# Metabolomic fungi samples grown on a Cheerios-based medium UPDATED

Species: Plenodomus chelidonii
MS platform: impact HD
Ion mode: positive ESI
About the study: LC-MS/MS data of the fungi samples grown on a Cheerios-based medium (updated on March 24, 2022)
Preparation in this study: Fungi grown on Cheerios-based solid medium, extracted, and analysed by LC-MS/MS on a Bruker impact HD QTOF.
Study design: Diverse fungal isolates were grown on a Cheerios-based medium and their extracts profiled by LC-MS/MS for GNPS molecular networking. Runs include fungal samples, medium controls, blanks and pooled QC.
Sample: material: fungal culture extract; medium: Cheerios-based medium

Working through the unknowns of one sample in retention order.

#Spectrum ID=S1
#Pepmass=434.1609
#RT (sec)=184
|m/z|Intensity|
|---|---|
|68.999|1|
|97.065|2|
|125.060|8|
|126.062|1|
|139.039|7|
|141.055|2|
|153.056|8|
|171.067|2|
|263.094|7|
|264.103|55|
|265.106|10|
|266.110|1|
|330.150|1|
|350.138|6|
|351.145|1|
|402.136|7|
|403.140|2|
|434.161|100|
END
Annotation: Losses from the precursor: CH4O to 402.136. By mass alone: 153.056 C8H9O3+, 125.060 C7H9O2+. Formula candidates: C17H28N3O8S+ 0.18.

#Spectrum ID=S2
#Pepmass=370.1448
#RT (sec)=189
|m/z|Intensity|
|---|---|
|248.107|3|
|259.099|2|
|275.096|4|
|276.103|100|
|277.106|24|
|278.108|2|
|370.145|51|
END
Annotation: Formula candidates: C16H24N3O5S+ 0.44.

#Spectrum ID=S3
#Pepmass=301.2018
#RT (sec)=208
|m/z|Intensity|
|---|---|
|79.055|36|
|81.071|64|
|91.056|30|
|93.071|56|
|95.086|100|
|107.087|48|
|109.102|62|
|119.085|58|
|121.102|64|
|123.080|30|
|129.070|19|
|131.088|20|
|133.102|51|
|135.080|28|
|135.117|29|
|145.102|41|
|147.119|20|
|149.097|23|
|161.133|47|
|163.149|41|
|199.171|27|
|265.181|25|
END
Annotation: Losses from the precursor: 2 H2O to 265.181. Ion C16H29O5+, likely [M+H]+ of C16H28O5; structure open. (p = 0.81)

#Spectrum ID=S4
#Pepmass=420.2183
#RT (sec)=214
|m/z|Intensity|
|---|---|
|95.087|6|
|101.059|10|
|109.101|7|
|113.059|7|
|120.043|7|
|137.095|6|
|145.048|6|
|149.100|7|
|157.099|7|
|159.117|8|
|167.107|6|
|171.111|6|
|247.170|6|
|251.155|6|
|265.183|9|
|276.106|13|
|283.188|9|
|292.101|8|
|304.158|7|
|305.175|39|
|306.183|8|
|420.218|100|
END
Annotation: Formula candidates: C18H34N3O6S+ 0.08.

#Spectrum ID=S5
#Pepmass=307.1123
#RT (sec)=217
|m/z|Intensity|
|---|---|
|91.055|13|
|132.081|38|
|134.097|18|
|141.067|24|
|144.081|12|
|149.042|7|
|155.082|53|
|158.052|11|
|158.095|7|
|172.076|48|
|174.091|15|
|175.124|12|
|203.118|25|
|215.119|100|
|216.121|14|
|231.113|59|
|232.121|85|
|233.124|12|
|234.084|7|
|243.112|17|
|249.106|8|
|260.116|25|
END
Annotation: Ion C15H19N2O3S+, likely [M+H]+ of C15H18N2O3S; structure open. (p = 0.78).
Chance of each structure for C15H18N2O3S [M+H]+: CSC1(CO)C(=O)N(C)C(=Cc2ccccc2)C(=O)N1C 0.46 | none of these 0.54

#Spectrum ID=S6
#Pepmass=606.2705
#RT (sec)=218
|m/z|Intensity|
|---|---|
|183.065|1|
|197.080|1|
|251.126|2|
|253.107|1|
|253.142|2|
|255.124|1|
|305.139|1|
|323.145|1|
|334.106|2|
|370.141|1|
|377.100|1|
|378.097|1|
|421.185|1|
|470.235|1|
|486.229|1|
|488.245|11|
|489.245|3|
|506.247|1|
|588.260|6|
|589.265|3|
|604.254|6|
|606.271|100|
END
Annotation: Losses from the precursor: H2O to 588.260.

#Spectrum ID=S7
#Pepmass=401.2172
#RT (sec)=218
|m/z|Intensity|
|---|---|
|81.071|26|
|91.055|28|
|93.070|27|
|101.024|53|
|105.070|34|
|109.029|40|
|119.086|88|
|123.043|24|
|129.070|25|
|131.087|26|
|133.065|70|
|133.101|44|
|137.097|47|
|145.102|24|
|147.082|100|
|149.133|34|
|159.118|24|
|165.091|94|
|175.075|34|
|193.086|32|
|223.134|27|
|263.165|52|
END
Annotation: Ion C20H33O8+, likely [M+H]+ of C20H32O8; structure open. This scan alone may not settle the call. (p = 0.91).
Chance of each structure for C20H32O8 [M+H]+: Berkeleylactone G, CC1OC(=O)C=CC(O)C(OC(=O)CCC(=O)O)CCCCCCCCC1O 0.22 | Mangiferaelactone, CCCCCCCC1OC(=O)CCC(OC(=O)CCC(=O)O)C=CC(O)C1O 0.08 | Berkeleylactone H, O=C(O)CCC(=O)OC1CCCCCCCCCC(CO)OC(=O)C=CC1O 0.07 | none of these 0.63

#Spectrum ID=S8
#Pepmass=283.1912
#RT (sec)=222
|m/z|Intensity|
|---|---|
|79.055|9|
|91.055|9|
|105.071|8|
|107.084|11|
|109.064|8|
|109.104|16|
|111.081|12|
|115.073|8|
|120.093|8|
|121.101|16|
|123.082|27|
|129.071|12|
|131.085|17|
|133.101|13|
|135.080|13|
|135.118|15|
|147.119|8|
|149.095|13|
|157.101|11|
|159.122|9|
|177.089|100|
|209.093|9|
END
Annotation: Best ion formula, uncertain: C16H27O4+.
